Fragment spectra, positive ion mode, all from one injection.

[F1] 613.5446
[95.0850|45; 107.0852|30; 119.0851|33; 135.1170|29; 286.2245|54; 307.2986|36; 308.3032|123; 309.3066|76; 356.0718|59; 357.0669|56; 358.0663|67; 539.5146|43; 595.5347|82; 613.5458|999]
Neutral losses: H2O to 595.5347. By mass alone: 119.0851 C9H11+, 107.0852 C8H11+, 95.0850 C7H11+. No formula scored well. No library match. Retention time: 58.4 min.

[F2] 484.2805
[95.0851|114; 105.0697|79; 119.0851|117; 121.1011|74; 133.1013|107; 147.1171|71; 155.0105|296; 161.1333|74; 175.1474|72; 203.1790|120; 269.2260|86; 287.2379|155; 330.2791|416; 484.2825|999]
By mass alone: 133.1013 C10H13+, 119.0851 C9H11+, 95.0851 C7H11+. Formula candidates: C25H43NO6P+, score 0.76. The first would be C25H42NO6P as [M+H]+. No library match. Retention time: 58.4 min.

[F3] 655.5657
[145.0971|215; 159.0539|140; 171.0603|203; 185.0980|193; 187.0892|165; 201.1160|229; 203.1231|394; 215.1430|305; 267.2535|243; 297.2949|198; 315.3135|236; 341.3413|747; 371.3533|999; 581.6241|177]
The ion is C43H75O4+. This scan alone may not settle the call. Some main peaks are unassigned, so the spectrum may be mixed. Retention time: 58.6 min.

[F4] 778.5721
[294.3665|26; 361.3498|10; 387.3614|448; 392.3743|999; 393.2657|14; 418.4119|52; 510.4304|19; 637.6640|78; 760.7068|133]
Tentative composition C45H81NO7P+. Some main peaks are unassigned, so the spectrum may be mixed. Retention time: 58.6 min.

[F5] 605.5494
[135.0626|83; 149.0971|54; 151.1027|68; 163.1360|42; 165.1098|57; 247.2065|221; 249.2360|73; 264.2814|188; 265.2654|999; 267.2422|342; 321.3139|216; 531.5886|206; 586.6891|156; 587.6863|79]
Tentative composition C39H73O4+. Some main peaks are unassigned, so the spectrum may be mixed. Retention time: 58.7 min.

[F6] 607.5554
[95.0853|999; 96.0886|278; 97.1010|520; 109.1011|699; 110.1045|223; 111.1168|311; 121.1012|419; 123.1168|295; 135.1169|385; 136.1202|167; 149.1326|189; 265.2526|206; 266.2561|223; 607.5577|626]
Tentative composition C39H73O4+. What was isolated is the M+2 isotope of that ion. Estimated probability 0.50. Retention time: 58.9 min.

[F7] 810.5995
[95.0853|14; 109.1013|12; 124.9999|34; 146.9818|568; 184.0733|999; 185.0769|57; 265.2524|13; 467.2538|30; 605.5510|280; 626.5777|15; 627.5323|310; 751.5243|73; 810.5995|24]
Probably PC 38:4, C46H84NO8P, as [M+H]+. This scan alone may not settle the call. Estimated probability 0.75. Retention time: 59.0 min.

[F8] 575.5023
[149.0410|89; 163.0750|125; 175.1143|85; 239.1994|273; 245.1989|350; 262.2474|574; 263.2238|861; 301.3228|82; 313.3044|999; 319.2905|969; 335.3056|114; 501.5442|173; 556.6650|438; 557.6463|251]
The ion is C37H67O4+. This scan alone may not settle the call. Some main peaks are unassigned, so the spectrum may be mixed. Retention time: 59.1 min.

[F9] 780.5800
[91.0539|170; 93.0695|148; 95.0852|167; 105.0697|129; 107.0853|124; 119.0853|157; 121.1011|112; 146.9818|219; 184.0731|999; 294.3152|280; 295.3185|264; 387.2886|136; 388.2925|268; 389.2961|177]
Tentative composition C45H81NO7P+. What was isolated is the M+2 isotope of that ion. Estimated probability 0.75. Retention time: 59.5 min.

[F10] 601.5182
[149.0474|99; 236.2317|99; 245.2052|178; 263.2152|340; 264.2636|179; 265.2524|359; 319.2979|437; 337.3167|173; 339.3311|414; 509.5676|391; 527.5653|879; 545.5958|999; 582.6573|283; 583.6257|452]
Tentative composition C39H69O4+. Some main peaks are unassigned, so the spectrum may be mixed. Retention time: 59.6 min.

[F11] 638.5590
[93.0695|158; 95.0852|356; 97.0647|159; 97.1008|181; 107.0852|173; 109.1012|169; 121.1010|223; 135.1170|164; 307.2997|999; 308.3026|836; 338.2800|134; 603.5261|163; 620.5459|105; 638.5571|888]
By mass alone: 121.1010 C9H13+, 97.1008 C7H13+, 95.0852 C7H11+. No formula scored well. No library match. Retention time: 59.6 min.

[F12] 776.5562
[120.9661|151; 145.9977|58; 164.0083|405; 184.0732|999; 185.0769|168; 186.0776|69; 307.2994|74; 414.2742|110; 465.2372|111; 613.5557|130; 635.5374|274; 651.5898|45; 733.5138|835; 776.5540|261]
Neutral losses: C2H8NO4P to 635.5374. Tentative composition C43H80NNaO7P+. This ion alone may not settle the call. Estimated probability 0.74. Retention time: 59.6 min.

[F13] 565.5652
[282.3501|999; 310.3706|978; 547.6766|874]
The ion is C36H73N2O2+. This scan alone may not settle the call. Some main peaks are unassigned, so the spectrum may be mixed. Retention time: 60.0 min.

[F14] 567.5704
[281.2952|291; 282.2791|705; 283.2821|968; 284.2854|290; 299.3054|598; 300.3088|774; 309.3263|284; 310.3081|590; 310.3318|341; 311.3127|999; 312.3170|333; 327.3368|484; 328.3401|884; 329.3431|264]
The ion is C36H73N2O2+. What was isolated is the M+2 isotope of that ion. Retention time: 60.2 min.

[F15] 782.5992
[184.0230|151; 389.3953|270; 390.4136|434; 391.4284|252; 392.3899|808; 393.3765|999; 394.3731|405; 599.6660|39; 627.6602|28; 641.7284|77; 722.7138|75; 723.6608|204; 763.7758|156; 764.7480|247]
Tentative composition C45H85NO7P+. This scan alone may not settle the call. Retention time: 60.4 min.

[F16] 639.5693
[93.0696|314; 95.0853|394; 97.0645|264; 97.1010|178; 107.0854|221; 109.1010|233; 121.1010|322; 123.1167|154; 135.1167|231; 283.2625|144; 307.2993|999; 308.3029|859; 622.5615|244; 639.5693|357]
Tentative composition C43H75O3+. Retention time: 60.5 min.

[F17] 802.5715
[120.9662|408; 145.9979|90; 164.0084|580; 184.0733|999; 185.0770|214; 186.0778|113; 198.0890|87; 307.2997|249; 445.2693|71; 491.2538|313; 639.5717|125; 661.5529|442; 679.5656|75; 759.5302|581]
Neutral losses: C2H8NO4P to 661.5529. Tentative composition C45H82NNaO7P+. Likely class: Glycerophospholipids. Estimated probability 0.88. Retention time: 60.5 min.

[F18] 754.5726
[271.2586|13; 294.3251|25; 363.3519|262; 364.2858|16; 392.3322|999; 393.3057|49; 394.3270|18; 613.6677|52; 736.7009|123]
The ion is C43H81NO7P+. Likely class: Glycerophospholipids. This scan alone may not settle the call. Estimated probability 0.98. Retention time: 60.6 min.

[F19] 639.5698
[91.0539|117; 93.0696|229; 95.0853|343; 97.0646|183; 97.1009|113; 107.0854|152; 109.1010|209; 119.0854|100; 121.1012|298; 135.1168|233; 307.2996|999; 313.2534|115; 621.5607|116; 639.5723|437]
Neutral losses: H2O to 621.5607. Tentative composition C43H75O3+. Retention time: 60.6 min.

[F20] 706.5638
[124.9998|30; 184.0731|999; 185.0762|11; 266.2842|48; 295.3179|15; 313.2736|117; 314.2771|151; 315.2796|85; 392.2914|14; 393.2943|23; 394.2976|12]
Tentatively the lipid PE O-34:1 (C39H78NO7P, [M+H]+). What was isolated is the M+2 isotope of that ion. Estimated probability 0.70. Retention time: 60.7 min.

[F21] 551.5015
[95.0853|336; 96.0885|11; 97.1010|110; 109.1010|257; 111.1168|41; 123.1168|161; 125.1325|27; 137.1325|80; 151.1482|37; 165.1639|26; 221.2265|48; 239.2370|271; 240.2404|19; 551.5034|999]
The ion is C35H67O4+. Likely class: Glycerolipids. Estimated probability 1.00. Retention time: 60.8 min.

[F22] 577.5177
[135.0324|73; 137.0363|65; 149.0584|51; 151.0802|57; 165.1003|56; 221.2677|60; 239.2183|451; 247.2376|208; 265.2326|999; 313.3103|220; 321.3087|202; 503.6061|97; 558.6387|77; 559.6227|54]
Tentative composition C37H69O4+. Some main peaks are unassigned, so the spectrum may be mixed. Retention time: 61.0 min.

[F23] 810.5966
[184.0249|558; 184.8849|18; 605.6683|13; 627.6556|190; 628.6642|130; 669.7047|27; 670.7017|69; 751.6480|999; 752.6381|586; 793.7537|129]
Tentative composition C46H85NO8P+. Some main peaks are unassigned, so the spectrum may be mixed. Retention time: 61.0 min.

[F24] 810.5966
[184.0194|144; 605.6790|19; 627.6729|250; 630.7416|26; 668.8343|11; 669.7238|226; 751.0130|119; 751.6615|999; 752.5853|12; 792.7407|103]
Tentative composition C46H85NO8P+. Some main peaks are unassigned, so the spectrum may be mixed. Retention time: 61.1 min.

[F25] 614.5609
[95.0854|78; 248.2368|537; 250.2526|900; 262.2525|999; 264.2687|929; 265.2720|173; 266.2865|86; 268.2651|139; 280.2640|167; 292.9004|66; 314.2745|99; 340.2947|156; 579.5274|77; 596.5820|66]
By mass alone: 95.0854 C7H11+. Formula candidates: C39H72N3O2+, score 0.14. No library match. Retention time: 61.1 min.

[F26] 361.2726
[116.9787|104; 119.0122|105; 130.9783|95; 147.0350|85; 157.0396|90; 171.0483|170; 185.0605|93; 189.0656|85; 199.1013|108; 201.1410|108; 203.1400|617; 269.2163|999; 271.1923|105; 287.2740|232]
Neutral losses: C2H2O3 to 287.2740. Tentative composition C23H37O3+. Some main peaks are unassigned, so the spectrum may be mixed. Retention time: 61.1 min.

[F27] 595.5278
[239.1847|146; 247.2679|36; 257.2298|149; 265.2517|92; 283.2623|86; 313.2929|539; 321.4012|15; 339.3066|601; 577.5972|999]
Tentative composition C37H71O5+. This ion alone may not settle the call. Some main peaks are unassigned, so the spectrum may be mixed. Retention time: 61.2 min.

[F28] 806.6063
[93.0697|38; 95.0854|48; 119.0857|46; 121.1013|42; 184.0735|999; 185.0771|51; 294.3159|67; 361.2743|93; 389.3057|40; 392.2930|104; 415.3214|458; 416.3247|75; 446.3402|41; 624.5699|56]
Tentative composition C47H85NO7P+. Estimated probability 0.69. Retention time: 61.2 min.

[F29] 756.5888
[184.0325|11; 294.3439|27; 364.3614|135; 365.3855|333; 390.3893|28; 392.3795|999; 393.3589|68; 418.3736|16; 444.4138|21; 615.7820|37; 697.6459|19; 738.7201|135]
The ion is C43H83NO7P+. This scan alone may not settle the call. Some main peaks are unassigned, so the spectrum may be mixed. Retention time: 61.5 min.

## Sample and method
Organism: Papio anubis
Instrument: LTQ Orbitrap Velos (Thermo Scientific)
Sample metadata: material: fetal cardiac tissue
Title: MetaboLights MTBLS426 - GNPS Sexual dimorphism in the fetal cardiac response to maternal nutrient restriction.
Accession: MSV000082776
